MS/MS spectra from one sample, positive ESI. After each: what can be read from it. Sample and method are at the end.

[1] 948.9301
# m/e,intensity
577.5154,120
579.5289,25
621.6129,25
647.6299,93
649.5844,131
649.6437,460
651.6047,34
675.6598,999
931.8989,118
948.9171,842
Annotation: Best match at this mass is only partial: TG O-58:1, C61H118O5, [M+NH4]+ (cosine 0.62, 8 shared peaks). No formula scored well. Observed at 12.1 min.

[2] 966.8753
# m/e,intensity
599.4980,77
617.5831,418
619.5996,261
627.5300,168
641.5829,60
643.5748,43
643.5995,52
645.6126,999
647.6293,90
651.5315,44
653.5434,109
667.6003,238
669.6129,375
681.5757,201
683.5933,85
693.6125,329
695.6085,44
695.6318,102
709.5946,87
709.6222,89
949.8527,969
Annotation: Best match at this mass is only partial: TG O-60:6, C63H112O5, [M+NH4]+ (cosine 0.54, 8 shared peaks). No formula scored well. Precursor loses NH3 to 949.8527. Observed at 11.2 min.

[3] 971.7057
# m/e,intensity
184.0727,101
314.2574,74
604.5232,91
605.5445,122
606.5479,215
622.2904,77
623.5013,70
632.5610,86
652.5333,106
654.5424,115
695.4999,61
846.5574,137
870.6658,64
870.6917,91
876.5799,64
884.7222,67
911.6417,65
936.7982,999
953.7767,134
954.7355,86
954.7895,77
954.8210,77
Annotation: Tentative composition C63H96NaO6+. Another ion of the same compound would help confirm this. Observed at 9.8 min.

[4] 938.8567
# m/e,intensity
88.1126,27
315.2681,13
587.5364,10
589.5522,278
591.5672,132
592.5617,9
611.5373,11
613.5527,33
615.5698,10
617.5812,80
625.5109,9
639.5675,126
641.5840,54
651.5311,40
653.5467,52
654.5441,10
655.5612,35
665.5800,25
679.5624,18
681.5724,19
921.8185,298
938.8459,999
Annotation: Composition C61H112NO5+; not identified further. Likely class: Glycerolipids. Confidence 0.99. Observed at 10.9 min.
Annotated peaks: 315.2681 C22H35O+; 589.5522 C39H73O3+; 591.5672 C39H75O3+; 613.5527 C41H73O3+; 639.5675 C43H75O3+; 641.5840 C43H77O3+; 653.5467 C43H73O4+; 655.5612 C43H75O4+; 938.8459 C61H112NO5+ precursor

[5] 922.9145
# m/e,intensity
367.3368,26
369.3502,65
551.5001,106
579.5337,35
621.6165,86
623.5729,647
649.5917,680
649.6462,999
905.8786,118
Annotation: Tentative composition C59H120NO5+. Observed at 12.1 min.

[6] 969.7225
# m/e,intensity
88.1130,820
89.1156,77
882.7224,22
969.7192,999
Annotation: Tentative composition C61H102KO6+. Another ion of the same compound would help confirm this. Observed at 10.3 min.

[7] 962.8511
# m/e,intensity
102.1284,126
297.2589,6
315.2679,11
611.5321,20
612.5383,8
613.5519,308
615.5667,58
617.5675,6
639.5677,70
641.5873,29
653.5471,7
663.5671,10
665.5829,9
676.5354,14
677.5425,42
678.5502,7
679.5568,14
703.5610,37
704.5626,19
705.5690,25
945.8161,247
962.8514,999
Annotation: Tentative composition C63H112NO5+. Likely class: Glycerolipids. Confidence 0.83. Observed at 10.8 min.
Annotated peaks: 613.5519 C41H73O3+; 615.5667 C41H75O3+; 639.5677 C43H75O3+; 641.5873 C43H77O3+; 962.8514 C63H112NO5+ precursor

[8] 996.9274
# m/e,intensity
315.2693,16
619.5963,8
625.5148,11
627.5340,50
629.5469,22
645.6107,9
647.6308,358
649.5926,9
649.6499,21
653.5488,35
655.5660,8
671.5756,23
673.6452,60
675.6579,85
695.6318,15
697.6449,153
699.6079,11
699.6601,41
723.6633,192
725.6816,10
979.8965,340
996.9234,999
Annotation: Tentative composition C65H122NO5+. Confidence 0.56. Observed at 11.7 min.
Annotated peaks: 315.2693 C22H35O+; 627.5340 C41H71O4+; 629.5469 C41H73O4+; 647.6308 C43H83O3+; 649.6499 C43H85O3+; 673.6452 C45H85O3+; 695.6318 C47H83O3+; 697.6449 C47H85O3+; 699.6601 C47H87O3+; 723.6633 C49H87O3+; 996.9234 C65H122NO5+ precursor

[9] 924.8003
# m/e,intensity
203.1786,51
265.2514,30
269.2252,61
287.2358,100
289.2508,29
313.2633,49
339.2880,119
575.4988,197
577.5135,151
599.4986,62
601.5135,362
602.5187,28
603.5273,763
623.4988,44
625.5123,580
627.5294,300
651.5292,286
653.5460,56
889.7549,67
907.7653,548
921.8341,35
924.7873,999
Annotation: Composition C59H106NO6+; not identified further. Observed at 10.4 min.

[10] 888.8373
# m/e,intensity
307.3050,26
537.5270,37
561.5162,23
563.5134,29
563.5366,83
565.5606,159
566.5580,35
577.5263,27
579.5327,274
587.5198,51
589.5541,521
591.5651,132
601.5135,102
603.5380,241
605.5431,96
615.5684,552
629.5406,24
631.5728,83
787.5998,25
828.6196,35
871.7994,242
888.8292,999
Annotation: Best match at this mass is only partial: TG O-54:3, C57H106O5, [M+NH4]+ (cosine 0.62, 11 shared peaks). No formula scored well. Observed at 11.1 min.

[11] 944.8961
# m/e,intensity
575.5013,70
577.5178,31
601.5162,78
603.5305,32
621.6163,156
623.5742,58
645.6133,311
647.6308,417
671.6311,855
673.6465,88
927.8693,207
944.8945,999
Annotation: Tentative composition C61H118NO5+. Observed at 11.5 min.
Annotated peaks: 575.5013 C37H67O4+; 621.6163 C41H81O3+; 645.6133 C43H81O3+; 647.6308 C43H83O3+; 671.6311 C45H83O3+; 673.6465 C45H85O3+; 927.8693 C61H115O5+ (NH3 lost); 944.8945 C61H118NO5+ precursor

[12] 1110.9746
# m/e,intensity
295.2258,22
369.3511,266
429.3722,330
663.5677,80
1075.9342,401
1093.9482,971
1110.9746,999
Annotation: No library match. No formula scored well. Precursor loses NH3 to 1093.9482, H2O + NH3 to 1075.9342. Observed at 12.2 min.

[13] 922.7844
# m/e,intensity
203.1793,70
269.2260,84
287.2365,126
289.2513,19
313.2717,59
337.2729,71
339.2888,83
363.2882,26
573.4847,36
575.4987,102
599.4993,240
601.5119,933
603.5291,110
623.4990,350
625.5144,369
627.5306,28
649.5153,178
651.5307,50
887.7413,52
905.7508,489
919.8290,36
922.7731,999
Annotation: Composition C59H104NO6+; not identified further. Observed at 10.2 min.

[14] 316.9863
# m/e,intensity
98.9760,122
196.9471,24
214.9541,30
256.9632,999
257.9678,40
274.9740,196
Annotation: Reads as inorganic or metal-containing ion. Confidence 0.80. Observed at 18.8 min.

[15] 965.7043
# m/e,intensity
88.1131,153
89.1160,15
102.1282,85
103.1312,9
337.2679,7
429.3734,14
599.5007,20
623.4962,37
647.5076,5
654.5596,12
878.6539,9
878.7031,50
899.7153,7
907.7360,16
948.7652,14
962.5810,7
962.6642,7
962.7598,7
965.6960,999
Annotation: Tentative composition C61H98KO6+. Another ion of the same compound would help confirm this. Observed at 9.9 min.

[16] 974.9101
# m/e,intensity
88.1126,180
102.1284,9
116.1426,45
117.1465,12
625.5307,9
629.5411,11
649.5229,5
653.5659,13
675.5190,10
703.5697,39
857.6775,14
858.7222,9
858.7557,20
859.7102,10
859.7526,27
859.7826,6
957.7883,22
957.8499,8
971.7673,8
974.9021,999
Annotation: Tentative composition C62H120NO6+. Confidence 0.69. Observed at 10.9 min.
Annotated peaks: 653.5659 C40H77O6+; 974.9021 C62H120NO6+ precursor

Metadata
Species: Homo sapiens
Run details: clinical group: Coats disease
Study: Metabolomics Workbench ST000669 - GNPS - Characterization of Retinal Exudates in Coats Disease - lipid profile
